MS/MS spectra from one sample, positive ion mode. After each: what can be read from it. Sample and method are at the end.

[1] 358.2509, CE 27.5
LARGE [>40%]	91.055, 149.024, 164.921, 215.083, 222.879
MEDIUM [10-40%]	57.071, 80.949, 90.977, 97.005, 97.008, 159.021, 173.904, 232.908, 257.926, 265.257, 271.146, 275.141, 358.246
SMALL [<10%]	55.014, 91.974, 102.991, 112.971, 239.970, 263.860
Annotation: Small ions: 149.024 C8H5O3+, 91.055 C7H7+. Commonly read as 149.024 (phthalate), 91.055 (benzyl or tropylium), though other structures fit. Formula: undetermined. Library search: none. The spectrum may be mixed. RT 3.7 min.

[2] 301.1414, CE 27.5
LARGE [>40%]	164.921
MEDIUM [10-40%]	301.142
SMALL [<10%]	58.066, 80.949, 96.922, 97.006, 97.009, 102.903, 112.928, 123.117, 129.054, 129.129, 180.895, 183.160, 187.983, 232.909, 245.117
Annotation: Composition C16H22NaO4+; not identified further. Another ion of the same compound would help confirm this. Much of the strong signal is not assigned to this ion. The spectrum may be mixed. RT 3.7 min.

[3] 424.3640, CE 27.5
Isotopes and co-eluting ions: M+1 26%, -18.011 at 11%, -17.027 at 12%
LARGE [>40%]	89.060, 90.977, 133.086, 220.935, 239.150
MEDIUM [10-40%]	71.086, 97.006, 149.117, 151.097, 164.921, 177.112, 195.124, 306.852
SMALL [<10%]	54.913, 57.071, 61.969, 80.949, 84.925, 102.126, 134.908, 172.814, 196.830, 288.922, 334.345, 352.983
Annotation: Tentatively Laureth-5, CCCCCCCCCCCCOCCOCCOCCOCCOCCO or a related isomer (C22H46O6, [M+NH4]+). Likely class: Organooxygen compounds. Confidence 0.59. RT 3.8 min.
Possible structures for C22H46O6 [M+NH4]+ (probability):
  Laureth-5, CCCCCCCCCCCCOCCOCCOCCOCCOCCO 59%
  CCCCCCCCCCC(C)OCCOCCOCCOCCOCCO 11%
  something else 30%

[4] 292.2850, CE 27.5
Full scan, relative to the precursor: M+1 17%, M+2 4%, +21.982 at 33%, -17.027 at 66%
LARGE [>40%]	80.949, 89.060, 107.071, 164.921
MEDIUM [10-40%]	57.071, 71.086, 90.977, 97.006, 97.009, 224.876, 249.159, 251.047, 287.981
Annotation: Composition C16H38NO3+; not identified further. A better scan would help confirm this. Much of the strong signal is not assigned to this ion. RT 3.8 min.

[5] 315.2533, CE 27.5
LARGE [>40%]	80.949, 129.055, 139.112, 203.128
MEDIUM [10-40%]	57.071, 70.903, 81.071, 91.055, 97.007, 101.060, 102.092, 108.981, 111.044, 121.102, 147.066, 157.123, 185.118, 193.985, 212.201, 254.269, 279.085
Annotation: Tentatively Dibutyl sebacate, CCCCOC(=O)CCCCCCCCC(=O)OCCCC or a related isomer (C18H34O4, [M+H]+). Confidence 0.58. The spectrum may be mixed. RT 3.8 min.

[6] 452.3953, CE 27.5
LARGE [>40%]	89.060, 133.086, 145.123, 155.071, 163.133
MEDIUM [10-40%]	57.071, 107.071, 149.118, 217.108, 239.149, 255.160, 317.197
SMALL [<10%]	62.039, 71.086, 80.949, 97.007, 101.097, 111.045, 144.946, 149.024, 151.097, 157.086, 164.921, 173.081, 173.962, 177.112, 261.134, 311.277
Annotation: C24H54NO6+; most likely C24H50O6 as [M+NH4]+. No structure assigned. Confidence 0.79. The spectrum may be mixed. RT 3.8 min.
Possible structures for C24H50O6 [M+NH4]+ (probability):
  CCCCCCCCCCCCCCOCCOCCOCCOCCOCCO 19%
  CCCCCCCCCCOCCOCCOCCOCCOCCOCCCC 9%
  something else 72%

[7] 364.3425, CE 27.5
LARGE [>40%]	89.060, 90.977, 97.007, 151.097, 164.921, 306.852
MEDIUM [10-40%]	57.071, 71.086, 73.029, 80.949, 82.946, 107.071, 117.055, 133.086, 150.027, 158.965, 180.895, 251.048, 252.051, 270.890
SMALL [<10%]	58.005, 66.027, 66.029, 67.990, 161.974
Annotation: Tentatively 2-[2-(2-tetradecoxyethoxy)ethoxy]ethanol, CCCCCCCCCCCCCCOCCOCCOCCO or a related isomer (C20H42O4, [M+NH4]+). Much of the strong signal is not assigned to this ion. The spectrum may be mixed. RT 3.8 min.

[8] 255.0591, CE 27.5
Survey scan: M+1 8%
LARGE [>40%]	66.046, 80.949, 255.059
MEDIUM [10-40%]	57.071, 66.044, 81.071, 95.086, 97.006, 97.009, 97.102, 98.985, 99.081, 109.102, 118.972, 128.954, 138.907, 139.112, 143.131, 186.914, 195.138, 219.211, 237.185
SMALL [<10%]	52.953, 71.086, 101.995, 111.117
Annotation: Formula: undetermined. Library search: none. RT 3.8 min.

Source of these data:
Organism: Homo sapiens
Acquired on: Thermo Q Exactive Orbitrap
Study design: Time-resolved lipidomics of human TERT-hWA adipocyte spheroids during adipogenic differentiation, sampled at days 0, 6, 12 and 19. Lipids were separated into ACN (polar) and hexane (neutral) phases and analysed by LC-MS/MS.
Strain: TERT-hWA
Material: Adipocyte spheroids
Method: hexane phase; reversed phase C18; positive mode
Time: day 6
Extract: hexane phase
Treatment: adipogenic differentiation cocktail
Dataset: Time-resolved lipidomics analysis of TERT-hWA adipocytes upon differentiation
